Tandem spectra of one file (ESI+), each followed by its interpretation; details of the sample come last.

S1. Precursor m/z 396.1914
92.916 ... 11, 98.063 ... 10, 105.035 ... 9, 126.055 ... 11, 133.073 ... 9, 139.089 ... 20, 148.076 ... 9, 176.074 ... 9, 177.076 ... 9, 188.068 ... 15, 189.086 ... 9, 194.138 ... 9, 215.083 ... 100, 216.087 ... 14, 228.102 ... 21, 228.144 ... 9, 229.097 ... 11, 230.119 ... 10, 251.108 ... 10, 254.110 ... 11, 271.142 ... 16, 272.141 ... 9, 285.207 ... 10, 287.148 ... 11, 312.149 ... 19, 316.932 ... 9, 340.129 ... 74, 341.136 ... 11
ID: Ion formula probably C22H26N3O4+. Estimated probability 0.57. Eluted at 4.5 min.
Structure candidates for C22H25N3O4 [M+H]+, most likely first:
Spirotryprostatin A, COc1ccc2c(c1)N=C(O)C21CC2C(=O)N3CCCC3C(=O)N2C1C=C(C)C: 0.38
not listed: 0.62
Fragment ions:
105.035 C7H5O+
126.055 C6H8NO2+
148.076 C9H10NO+
189.086 C7H13N2O4+
215.083 C12H11N2O2+
228.102 C14H14NO2+
229.097 C13H13N2O2+
230.119 C14H16NO2+
251.108 C17H15O2+
271.142 C16H19N2O2+
312.149 C21H18N3+ loss of CH8O4
340.129 C18H18N3O4+ loss of C4H8

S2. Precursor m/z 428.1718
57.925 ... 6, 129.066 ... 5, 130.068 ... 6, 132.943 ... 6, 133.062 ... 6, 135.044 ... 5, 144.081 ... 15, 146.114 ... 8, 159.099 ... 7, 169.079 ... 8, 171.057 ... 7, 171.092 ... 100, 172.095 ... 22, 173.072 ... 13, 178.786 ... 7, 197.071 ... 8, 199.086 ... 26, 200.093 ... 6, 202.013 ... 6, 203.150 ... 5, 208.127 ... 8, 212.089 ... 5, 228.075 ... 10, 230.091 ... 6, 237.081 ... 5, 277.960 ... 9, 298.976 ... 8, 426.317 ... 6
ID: The ion is C24H22N5O3+. Estimated probability 0.99. Eluted at 4.9 min.
Structure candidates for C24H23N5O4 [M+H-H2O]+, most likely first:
Fumiquinazoline a, CC1NC2N(C1=O)c1ccccc1C2(O)CC1C(O)=NC(C)c2nc3ccccc3c(=O)n21: 0.30
not listed: 0.70
Fragment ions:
129.066 C5H9N2O2+
133.062 C4H9N2O3+
135.044 C8H7O2+
144.081 C10H10N+
171.092 C11H11N2+
173.072 C10H9N2O+
197.071 C12H9N2O+
199.086 C12H11N2O+
200.093 C10H10N5+
228.075 C12H10N3O2+
230.091 C12H12N3O2+

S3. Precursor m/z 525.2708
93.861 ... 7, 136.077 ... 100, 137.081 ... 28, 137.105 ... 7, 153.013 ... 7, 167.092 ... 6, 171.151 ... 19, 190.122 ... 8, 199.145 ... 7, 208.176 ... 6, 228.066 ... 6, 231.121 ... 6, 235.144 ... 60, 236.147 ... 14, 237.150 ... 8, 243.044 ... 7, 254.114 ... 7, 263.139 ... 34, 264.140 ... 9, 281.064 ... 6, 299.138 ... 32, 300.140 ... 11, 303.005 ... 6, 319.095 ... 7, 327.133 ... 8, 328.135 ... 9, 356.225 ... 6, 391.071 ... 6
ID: Small ions: 171.151 C9H19N2O+, 136.077 C8H10NO+. Eluted at 5.0 min.

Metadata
Species named by the depositors: Homo sapiens
Acquired on: maXis
Preparation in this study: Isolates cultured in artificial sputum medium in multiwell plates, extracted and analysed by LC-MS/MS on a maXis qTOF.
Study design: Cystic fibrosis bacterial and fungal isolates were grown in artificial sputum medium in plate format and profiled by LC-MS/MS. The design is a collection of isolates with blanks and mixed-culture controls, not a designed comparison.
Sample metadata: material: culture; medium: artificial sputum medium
Dataset: CF Strains ASM Media
Accession: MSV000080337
